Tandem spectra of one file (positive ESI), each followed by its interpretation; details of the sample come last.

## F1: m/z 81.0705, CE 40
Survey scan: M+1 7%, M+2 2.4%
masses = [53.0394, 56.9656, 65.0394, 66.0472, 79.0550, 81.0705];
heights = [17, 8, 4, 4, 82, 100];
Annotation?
Precursor loses C2H4 to 53.0394. By mass alone: 79.0550 C6H7+, 65.0394 C5H5+, 53.0394 C4H5+. It comes off at 150 s.

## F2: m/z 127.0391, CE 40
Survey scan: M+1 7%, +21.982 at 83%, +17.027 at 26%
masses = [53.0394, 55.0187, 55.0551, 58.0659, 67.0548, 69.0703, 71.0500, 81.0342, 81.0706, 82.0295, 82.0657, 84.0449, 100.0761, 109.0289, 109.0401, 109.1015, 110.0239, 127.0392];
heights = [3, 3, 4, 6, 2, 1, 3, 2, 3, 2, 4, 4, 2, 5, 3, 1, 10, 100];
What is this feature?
The ion is C6H7O3+. It comes off at 151 s.

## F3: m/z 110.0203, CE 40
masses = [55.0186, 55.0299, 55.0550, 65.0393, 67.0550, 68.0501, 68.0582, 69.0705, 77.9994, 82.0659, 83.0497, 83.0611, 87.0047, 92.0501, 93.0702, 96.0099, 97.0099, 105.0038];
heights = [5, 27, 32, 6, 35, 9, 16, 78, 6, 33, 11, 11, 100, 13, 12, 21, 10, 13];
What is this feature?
By mass alone: 65.0393 C5H5+, 55.0186 C3H3O+. It comes off at 151 s.

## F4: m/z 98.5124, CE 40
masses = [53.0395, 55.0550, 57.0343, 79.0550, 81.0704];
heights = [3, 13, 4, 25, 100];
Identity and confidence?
Not annotated. The spectrum may be mixed. It comes off at 152 s.

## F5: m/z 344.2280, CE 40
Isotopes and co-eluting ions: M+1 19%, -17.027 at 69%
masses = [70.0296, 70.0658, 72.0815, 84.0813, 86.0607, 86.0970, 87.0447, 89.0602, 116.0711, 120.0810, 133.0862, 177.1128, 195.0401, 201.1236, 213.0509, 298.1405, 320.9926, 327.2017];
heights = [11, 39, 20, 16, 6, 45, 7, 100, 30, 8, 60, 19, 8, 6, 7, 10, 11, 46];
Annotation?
The ion is C14H34NO8+. Likely class: Organooxygen compounds. A better scan would help confirm this. It comes off at 152 s.
Peaks:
- 87.0447 = C4H7O2+
- 89.0602 = C4H9O2+
- 133.0862 = C6H13O3+
- 177.1128 = C8H17O4+
- 327.2017 = C14H31O8+ loss of NH3

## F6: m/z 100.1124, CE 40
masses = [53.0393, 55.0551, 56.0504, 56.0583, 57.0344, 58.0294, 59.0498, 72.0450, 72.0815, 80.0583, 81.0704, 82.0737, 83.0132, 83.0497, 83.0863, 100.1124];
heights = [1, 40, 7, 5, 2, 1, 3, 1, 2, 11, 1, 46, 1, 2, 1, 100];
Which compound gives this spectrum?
Best ion formula, uncertain: C6H14N+. May be an in-source fragment. The spectrum may be mixed. It comes off at 153 s.

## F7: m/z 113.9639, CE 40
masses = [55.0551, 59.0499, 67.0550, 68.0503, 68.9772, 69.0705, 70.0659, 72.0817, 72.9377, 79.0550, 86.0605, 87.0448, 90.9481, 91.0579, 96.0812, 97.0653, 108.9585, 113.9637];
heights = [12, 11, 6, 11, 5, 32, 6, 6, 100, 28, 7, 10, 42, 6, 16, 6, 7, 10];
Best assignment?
Likely iron adduct ion: FeC2H4NO+. The spectrum may be mixed. It comes off at 154 s.

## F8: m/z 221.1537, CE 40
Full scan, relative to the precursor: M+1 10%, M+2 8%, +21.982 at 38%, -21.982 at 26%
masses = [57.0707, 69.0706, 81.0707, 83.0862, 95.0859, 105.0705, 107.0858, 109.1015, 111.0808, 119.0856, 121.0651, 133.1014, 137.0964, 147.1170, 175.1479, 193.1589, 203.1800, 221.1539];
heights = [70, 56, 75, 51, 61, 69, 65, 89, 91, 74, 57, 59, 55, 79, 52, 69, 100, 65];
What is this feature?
The ion at 111.0808 would be the monomer if this is a proton-bound dimer. Precursor loses CO to 193.1589, CH2O2 to 175.1479. By mass alone: 147.1170 C11H15+, 137.0964 C9H13O+, 133.1014 C10H13+, 121.0651 C8H9O+, 119.0856 C9H11+, 111.0808 C7H11O+, 109.1015 C8H13+, 107.0858 C8H11+, 105.0705 C8H9+, 95.0859 C7H11+, 83.0862 C6H11+, 81.0707 C6H9+, 69.0706 C5H9+, 57.0707 C4H9+. It comes off at 154 s.

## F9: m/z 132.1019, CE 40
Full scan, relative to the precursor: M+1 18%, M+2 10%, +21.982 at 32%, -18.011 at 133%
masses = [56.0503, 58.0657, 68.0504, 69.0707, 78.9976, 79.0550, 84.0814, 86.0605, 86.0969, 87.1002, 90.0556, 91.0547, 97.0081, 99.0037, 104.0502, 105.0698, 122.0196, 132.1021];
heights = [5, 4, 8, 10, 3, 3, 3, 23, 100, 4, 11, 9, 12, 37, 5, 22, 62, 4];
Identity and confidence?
Ion C6H14NO2+, likely [M+H]+ of C6H13NO2; structure open. It comes off at 155 s.

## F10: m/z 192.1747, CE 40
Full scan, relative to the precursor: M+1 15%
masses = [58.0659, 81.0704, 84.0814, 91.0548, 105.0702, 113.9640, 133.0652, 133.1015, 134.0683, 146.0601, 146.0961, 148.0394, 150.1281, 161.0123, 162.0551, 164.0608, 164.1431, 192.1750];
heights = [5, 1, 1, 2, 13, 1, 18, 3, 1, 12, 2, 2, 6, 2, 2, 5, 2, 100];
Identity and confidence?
Best ion formula, uncertain: C13H22N+. This spectrum alone may not be enough to confirm it. It comes off at 155 s.

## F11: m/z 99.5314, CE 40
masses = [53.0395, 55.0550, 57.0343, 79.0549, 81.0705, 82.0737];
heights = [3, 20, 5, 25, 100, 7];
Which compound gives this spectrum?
Not annotated. The spectrum may be mixed. It comes off at 155 s.

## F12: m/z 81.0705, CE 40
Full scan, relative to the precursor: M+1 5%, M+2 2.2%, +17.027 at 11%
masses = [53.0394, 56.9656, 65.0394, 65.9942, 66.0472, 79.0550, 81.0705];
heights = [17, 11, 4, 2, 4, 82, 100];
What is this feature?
Precursor loses C2H4 to 53.0394. By mass alone: 79.0550 C6H7+, 65.0394 C5H5+, 53.0394 C4H5+. It comes off at 157 s.

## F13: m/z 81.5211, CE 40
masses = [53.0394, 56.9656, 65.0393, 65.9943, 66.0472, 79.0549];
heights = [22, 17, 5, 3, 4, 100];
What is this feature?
Unassigned. The spectrum may be mixed. It comes off at 157 s.

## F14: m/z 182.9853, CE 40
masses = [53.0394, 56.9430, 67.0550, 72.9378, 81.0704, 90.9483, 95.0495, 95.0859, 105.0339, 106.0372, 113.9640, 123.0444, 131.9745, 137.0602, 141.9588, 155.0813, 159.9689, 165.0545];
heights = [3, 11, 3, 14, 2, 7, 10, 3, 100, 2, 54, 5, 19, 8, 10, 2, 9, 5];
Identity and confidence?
Reads as inorganic or metal-containing ion. The spectrum may be mixed. It comes off at 158 s.

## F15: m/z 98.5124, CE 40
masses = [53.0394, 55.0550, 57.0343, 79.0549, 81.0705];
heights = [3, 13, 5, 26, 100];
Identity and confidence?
No confident match or formula. The spectrum may be mixed. It comes off at 158 s.

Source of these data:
Species: Mus musculus
Mass spectrometer: ABI Sciex 5600 TripleTOF
Material: Feces
Treatment: ovariectomy plus saline injection
This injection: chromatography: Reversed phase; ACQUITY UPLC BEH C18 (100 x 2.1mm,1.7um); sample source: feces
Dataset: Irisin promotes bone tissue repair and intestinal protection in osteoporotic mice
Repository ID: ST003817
